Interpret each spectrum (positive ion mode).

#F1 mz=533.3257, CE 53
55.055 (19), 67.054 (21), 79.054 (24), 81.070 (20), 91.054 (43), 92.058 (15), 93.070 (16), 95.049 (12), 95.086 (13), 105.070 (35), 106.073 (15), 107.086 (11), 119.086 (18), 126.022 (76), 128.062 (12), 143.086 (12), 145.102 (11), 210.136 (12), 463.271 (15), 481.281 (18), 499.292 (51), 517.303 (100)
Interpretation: Ion formula probably C26H49N2O7S+. Estimated probability 0.71. Eluted at 406 s.

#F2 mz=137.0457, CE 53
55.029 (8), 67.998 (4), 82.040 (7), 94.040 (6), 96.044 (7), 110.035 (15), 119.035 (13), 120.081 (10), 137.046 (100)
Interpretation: Losses from the precursor: H2O to 119.035, HCN to 110.035, HNCO to 94.040. Eluted at 617 s.

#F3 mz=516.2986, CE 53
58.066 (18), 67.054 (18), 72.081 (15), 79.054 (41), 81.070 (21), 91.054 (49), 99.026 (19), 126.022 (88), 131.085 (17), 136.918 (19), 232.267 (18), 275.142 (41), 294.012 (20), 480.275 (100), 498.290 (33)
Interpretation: Losses from the precursor: H2O to 498.290. Ion formula probably C26H46NO7S+. Estimated probability 0.55. Eluted at 80 s.
Ranked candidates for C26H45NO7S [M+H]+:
taurohyocholic acid, CC(CCC(=O)NCCS(=O)(=O)O)C1CCC2C3C(O)C(O)C4CC(O)CCC4(C)C3CCC12C, p=0.08
CC(CCC(=O)NCCS(=O)(=O)O)C1CCC2C3(O)CCC4CC(O)CCC4(C)C3CC(O)C12C, p=0.04
other, p=0.88

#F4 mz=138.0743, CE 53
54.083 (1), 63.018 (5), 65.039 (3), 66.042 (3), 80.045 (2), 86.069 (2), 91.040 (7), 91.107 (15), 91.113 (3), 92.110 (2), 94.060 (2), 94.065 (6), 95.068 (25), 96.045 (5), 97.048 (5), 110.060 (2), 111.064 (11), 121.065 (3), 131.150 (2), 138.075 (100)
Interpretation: Losses from the precursor: HCN to 111.064, HNCO to 95.068. Composition C7H9N2O+; not identified further. The selected precursor is its M+1 isotope peak. The spectrum may be mixed. Eluted at 569 s.

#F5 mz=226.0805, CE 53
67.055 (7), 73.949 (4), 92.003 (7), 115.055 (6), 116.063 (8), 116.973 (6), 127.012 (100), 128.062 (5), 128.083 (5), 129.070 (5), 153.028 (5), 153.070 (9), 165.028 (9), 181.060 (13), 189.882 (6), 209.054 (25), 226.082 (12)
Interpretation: Losses from the precursor: NH3 to 209.054, CH3NO to 181.060. Composition C12H15ClNO+; not identified further. The selected precursor is its M+2 isotope peak. Eluted at 207 s.

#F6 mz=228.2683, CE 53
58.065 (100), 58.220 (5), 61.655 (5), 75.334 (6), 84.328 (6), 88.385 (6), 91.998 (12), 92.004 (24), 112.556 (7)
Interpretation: Ion formula probably C15H34N+. Estimated probability 0.52. Eluted at 227 s.

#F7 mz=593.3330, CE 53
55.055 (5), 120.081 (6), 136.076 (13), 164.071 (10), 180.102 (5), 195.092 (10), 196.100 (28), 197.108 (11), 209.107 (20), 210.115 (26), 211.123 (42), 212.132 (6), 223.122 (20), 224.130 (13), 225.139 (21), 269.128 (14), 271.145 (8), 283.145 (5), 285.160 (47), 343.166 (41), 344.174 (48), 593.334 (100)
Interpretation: Ion formula probably C33H45N4O6+. The call may need more than this one scan. Estimated probability 0.77. Eluted at 419 s.
Ranked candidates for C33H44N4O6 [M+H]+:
Urobilinogen, CCC1=C(C)C(Cc2[nH]c(Cc3[nH]c(CC4NC(=O)C(C)=C4CC)c(C)c3CCC(=O)O)c(CCC(=O)O)c2C)NC1=O, p=0.37
CCC=C(C)C(Cc1[nH]c(C=C2N=C(CC3NC(=O)C(C)=C3CC)C(C)=C2CCC(=O)O)c(CCC(=O)O)c1C)NC=O, p=0.06
other, p=0.57

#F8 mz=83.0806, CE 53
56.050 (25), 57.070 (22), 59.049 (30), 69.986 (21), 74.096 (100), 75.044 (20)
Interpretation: No confident match or formula. The spectrum may be mixed. Eluted at 367 s.

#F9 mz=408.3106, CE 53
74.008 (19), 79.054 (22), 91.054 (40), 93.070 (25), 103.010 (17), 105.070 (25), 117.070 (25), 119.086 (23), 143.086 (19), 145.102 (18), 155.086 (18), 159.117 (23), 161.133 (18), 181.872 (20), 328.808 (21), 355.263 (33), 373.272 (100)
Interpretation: Ion formula probably C24H42NO4+. Estimated probability 0.78. Eluted at 364 s.
Ranked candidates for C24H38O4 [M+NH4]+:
3a,7k-chenodeoxy-cholic-acid, CC(CCC(=O)O)C1CCC2C3C(=O)CC4CC(O)CCC4(C)C3CCC12C, p=0.13
CC(CCC(=O)O)C1CCC2C3CC(=O)C4CC(O)CCC4(C)C3CCC12C, p=0.04
other, p=0.83

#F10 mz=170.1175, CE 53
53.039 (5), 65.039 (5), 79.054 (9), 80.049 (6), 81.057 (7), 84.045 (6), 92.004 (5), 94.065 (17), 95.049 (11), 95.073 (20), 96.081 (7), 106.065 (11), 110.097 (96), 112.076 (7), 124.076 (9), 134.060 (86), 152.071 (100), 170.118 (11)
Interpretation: Losses from the precursor: C2H4O2 to 110.097. Composition C9H16NO2+; not identified further. The spectrum may be mixed. Eluted at 426 s.

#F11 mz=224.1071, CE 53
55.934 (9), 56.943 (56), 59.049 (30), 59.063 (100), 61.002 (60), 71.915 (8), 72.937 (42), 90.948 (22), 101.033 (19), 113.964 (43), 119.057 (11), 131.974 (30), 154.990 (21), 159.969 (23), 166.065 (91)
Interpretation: Unknown. Eluted at 295 s.

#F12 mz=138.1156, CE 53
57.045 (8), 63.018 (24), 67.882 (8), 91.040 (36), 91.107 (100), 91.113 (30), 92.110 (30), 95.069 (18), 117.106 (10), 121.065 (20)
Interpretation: Unassigned. Eluted at 575 s.

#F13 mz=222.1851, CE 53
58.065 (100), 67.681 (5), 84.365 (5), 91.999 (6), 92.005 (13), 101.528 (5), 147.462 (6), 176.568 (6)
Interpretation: Composition C14H24NO+; not identified further. Estimated probability 0.93. Eluted at 250 s.

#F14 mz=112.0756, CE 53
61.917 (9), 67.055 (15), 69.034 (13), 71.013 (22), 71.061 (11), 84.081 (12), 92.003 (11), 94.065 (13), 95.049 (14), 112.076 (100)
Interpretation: Losses from the precursor: NH3 to 95.049, H2O to 94.065, CO to 84.081, CH3NO to 67.055. Composition C6H10NO+; not identified further. Estimated probability 0.94. Eluted at 80 s.
Ranked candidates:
3-Ethylidene-2-pyrrolidone, CC=C1CCNC1=O as [M+H]+, p=0.09
4-methyl-2,3-dihydro-1H-pyridin-6-one, CC1=CC(=O)NCC1 as [M+H]+, p=0.05
2-aminocyclopentanecarboxylic acid, NC1CCCC1C(=O)O as [M+H-H2O]+, p=0.04
other, p=0.82

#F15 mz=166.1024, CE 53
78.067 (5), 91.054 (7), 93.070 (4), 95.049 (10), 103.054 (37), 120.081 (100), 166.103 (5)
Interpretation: Unassigned. The spectrum may be mixed. Eluted at 614 s.

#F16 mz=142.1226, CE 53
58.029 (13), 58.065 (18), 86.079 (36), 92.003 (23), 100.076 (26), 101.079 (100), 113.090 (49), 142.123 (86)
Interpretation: Losses from the precursor: C3H6 to 100.076. Eluted at 588 s.

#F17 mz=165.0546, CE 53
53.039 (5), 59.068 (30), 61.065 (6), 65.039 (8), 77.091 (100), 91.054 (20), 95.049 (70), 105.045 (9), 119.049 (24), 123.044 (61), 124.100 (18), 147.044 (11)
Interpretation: Losses from the precursor: H2O to 147.044, C2H2O to 123.044, CH2O2 to 119.049, C2H2O3 to 91.054. Composition C9H9O3+; not identified further. Estimated probability 1.00. Eluted at 594 s.

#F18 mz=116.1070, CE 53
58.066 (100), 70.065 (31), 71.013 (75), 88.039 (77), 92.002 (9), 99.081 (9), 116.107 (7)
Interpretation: Losses from the precursor: C2H6O to 70.065. Composition C6H14NO+; not identified further. A better scan would help confirm this. Some main peaks are unassigned, so the spectrum may be mixed. Eluted at 451 s.

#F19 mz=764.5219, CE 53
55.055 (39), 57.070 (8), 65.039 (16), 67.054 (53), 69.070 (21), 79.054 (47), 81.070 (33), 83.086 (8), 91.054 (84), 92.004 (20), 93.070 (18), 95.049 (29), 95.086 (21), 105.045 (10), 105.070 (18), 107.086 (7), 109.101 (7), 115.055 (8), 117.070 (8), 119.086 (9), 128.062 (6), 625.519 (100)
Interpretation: Ion formula probably C43H75NO8P+. Estimated probability 0.72. Eluted at 396 s.

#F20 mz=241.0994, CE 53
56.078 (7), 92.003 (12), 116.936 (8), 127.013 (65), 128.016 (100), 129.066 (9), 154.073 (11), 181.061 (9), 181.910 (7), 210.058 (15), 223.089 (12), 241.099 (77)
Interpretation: Losses from the precursor: H2O to 223.089, CH5N to 210.058. Eluted at 204 s.

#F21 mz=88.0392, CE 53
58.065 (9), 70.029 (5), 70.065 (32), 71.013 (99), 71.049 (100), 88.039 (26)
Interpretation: Losses from the precursor: NH3 to 71.013. Composition C3H6NO2+; not identified further. The spectrum may be mixed. Eluted at 452 s.

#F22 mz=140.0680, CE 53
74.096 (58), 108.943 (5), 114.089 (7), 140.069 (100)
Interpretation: Composition C5H11NNaO2+; not identified further. Another ion of the same compound would help confirm this. Eluted at 601 s.

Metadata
Mass spectrometer: Thermo Q Exactive Orbitrap
Run type: pooled QC
This injection: sample source: Quality Control; treatment group: Quality Control; material: Duodenum; chromatography: HILIC; Merck SeQuant ZIC-HILIC (150 x 2.1 mm, 5 µm)
Data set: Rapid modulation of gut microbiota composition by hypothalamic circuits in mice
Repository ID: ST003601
